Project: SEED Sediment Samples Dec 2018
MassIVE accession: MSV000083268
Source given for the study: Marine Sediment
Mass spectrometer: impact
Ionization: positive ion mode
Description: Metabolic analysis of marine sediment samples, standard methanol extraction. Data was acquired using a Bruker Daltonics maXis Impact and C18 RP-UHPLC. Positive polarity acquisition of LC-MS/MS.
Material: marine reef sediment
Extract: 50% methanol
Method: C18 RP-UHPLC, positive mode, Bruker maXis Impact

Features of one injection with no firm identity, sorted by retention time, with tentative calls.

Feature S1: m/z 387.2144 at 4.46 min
243.0987 195 C8H20O6P+
187.0361 171 C4H12O6P+
169.0255 67 C4H10O5P+
146.1267 35
145.1213 403 C8H17O2+
124.9997 173 C2H6O4P+
101.0956 206 C6H13O+
98.9840 238 H4O4P+
90.0627 44
89.0597 999 C4H9O2+
Annotation: Likely bis[2-(2-butoxyethoxy)ethyl] hydrogen phosphate, CCCCOCCOCCOP(=O)(O)OCCOCCOCCCC (C16H35O8P, [M+H]+). Class: Organic phosphoric acids and derivatives.
Chance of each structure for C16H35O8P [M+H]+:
  0.70 bis[2-(2-butoxyethoxy)ethyl] hydrogen phosphate, CCCCOCCOCCOP(=O)(O)OCCOCCOCCCC
  0.30 not listed

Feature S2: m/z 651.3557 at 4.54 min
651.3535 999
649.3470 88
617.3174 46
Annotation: Ion formula C29H56NaO14+; adduct and structure open. This ion alone may not settle the call.

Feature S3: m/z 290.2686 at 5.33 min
290.2681 299 C16H36NO3+ precursor
288.2884 31
243.2506 107
242.2472 999 C15H32NO+
118.0860 76 C5H12NO2+
88.0758 134 C4H10NO+
Annotation: Likely formula C16H35NO3 ([M+H]+, ion C16H36NO3+). Class: Organonitrogen compounds.
Chance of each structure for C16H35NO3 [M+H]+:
  0.46 N,N-bis(2-hydroxyethyl)dodecan-1-amine oxide, CCCCCCCCCCCC[N+]([O-])(CCO)CCO
  0.54 not listed

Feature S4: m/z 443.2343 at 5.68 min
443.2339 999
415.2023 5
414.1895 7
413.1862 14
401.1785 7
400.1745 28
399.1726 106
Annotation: Ion formula C28H31N2O3+; adduct and structure open. This scan alone may not settle the call.

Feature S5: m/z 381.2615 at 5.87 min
381.2605 999 C20H38NaO5+ precursor
173.0777 100 C6H14NaO4+
172.0659 36
171.0625 459 C6H12NaO4+
Annotation: Best ion formula, uncertain: C20H38NaO5+.

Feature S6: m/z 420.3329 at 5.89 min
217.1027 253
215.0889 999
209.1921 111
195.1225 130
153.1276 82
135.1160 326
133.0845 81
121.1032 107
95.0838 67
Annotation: Best ion formula, uncertain: C22H46NO6+. This scan alone may not settle the call. Some main peaks are unassigned, so the spectrum may be mixed.

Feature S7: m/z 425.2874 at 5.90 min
425.2872 999 C22H42NaO6+ precursor
217.1045 93 C8H18NaO5+
216.0921 63
215.0890 581 C8H16NaO5+
173.0784 28 C6H14NaO4+
171.0626 58 C6H12NaO4+
Annotation: Likely formula C22H42O6 ([M+Na]+, ion C22H42NaO6+).

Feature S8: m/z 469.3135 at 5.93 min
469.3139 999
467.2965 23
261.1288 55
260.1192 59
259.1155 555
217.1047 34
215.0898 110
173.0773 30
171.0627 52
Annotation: Not annotated.

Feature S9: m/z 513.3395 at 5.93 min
513.3397 999 C26H50NaO8+ precursor
511.3257 30
409.2919 12 C22H42NaO5+
305.1561 22 C12H26NaO7+
304.1465 60
303.1428 270 C14H23O7+
259.1182 11
217.1054 35 C8H18NaO5+
215.0881 107 C8H16NaO5+
173.0790 16 C6H14NaO4+
171.0611 14
Annotation: Likely formula C26H50O8 ([M+Na]+, ion C26H50NaO8+).

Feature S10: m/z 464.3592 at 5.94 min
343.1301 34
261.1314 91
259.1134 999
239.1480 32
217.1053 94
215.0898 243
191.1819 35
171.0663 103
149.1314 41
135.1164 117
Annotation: Unassigned.

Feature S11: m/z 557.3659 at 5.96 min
557.3658 999 C28H54NaO9+ precursor
555.3525 48
453.3213 7 C26H45O6+
409.2915 9 C22H42NaO5+
365.2610 11
349.1851 13 C16H29O8+
348.1711 29
347.1694 112 C16H27O8+
311.1259 8
305.1566 7 C12H26NaO7+
303.1428 41 C14H23O7+
261.1291 35
260.1180 19
259.1153 121 C10H20NaO6+
217.1035 26 C8H18NaO5+
215.0894 80 C8H16NaO5+
173.0766 11
171.0622 10 C6H12NaO4+
Annotation: Best ion formula, uncertain: C28H54NaO9+.

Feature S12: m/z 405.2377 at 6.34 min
405.2407 174 C18H39NaO6P+ precursor
347.1935 70
293.1146 172
275.1013 310 C10H21NaO5P+
235.0710 71 C7H17NaO5P+
218.0672 59
217.0596 999 C7H15NaO4P+
172.1009 115
171.0977 497
163.0127 45 C3H9NaO4P+
145.0024 105 C3H7NaO3P+
Annotation: Likely formula C18H39O6P ([M+Na]+, ion C18H39NaO6P+).

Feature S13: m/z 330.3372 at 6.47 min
330.3381 999 C20H44NO2+ precursor
312.3265 122 C20H42NO+
106.0868 75 C4H12NO2+
102.0893 36
Annotation: Ion formula C20H44NO2+; adduct and structure open.
Chance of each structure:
  0.30 eicosanoate, CCCCCCCCCCCCCCCCCCCC(=O)O as [M+NH4]+
  0.04 2-(dimethylamino)octadecane-3,5-diol, CCCCCCCCCCCCCC(O)CC(O)C(C)N(C)C as [M+H]+
  0.66 not listed

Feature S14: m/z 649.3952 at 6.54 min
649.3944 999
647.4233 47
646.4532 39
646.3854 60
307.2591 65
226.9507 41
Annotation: Best ion formula, uncertain: C34H58NaO10+. This scan alone may not settle the call.

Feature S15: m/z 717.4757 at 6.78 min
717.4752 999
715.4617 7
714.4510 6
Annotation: Best ion formula, uncertain: C44H66N2O4P+. This scan alone may not settle the call.

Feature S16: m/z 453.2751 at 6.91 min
453.2736 999 C27H37N2O4+ precursor
450.7684 9
450.2611 20
233.0690 18
228.2011 24
227.2010 247 C14H27O2+
196.0869 12
174.0726 18
133.0865 9
97.0988 8
89.0597 21
71.0842 8
Annotation: Tentatively Repaglinide, CCOc1cc(CC(=O)NC(CC(C)C)c2ccccc2N2CCCCC2)ccc1C(=O)O (C27H36N2O4, [M+H]+). This scan alone may not settle the call.
Chance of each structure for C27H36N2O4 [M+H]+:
  0.56 Repaglinide, CCOc1cc(CC(=O)NC(CC(C)C)c2ccccc2N2CCCCC2)ccc1C(=O)O
  0.44 not listed

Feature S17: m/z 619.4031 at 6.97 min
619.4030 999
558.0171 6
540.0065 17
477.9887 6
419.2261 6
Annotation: Best ion formula, uncertain: C30H60NaO11+. This scan alone may not settle the call.

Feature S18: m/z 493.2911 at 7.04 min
493.2907 298 C22H47NaO8P+ precursor
381.1646 143 C14H31NaO8P+
364.1958 57
363.1909 293 C15H33NaO6P+
265.0828 38
252.0677 75
251.0657 999 C7H17NaO6P+
233.0524 31
171.0987 230 C7H16NaO3+
120.9657 167
Annotation: Likely formula C22H47O8P ([M+Na]+, ion C22H47NaO8P+).

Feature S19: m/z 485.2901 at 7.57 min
453.7914 34
453.2923 78
171.1020 71 C9H15O3+
158.9629 39
153.0959 33
149.0968 175 C10H13O+
147.0822 37
134.1035 87
133.1014 999 C10H13+
127.0753 111 C7H11O2+
111.0805 41 C7H11O+
105.0692 55 C8H9+
91.0534 96 C7H7+ benzyl/tropylium
85.0297 31
Annotation: Likely CCCc1ccc(C2OC(C(O)CO)C3OC(c4ccc(CCC)cc4)OC(CCC)C3O2)cc1 (C29H40O6, [M+H]+). Class: Benzene and substituted derivatives.
Chance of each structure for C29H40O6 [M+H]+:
  0.73 CCCc1ccc(C2OC(C(O)CO)C3OC(c4ccc(CCC)cc4)OC(CCC)C3O2)cc1
  0.27 not listed

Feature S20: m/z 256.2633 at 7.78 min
256.2639 999 C16H34NO+ precursor
130.1218 33 C7H16NO+
116.1072 45 C6H14NO+
102.0912 135 C5H12NO+
100.0751 42 C5H10NO+
88.0749 140 C4H10NO+
Annotation: Likely Palmitamide, CCCCCCCCCCCCCCCC(N)=O or a close isomer (C16H33NO, [M+H]+). Class: Fatty Acyls.
Chance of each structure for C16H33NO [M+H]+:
  0.77 Palmitamide, CCCCCCCCCCCCCCCC(N)=O
  0.23 not listed

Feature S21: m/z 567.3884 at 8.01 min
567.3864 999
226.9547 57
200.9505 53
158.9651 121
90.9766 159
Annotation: Best ion formula, uncertain: C30H56NaO8+. This scan alone may not settle the call.

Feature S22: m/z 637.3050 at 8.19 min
637.3070 290 C33H51O8P2+ precursor
583.2523 81
582.2444 375
581.2426 999 C29H43O8P2+
526.1818 71
525.1785 346 C25H35O8P2+
469.1191 53
394.0910 82
393.0869 352 C15H23O8P2+
338.0248 71
337.0244 333
239.0466 42 C11H12O4P+
226.9504 69
158.9631 39
147.1169 53 C11H15+
Annotation: Best ion formula, uncertain: C33H51O8P2+.
Chance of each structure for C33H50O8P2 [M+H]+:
  0.47 CC(C)(C)c1ccc(OP2(=O)OCC3(CO2)COP(=O)(Oc2ccc(C(C)(C)C)cc2C(C)(C)C)OC3)c(C(C)(C)C)c1
  0.53 not listed
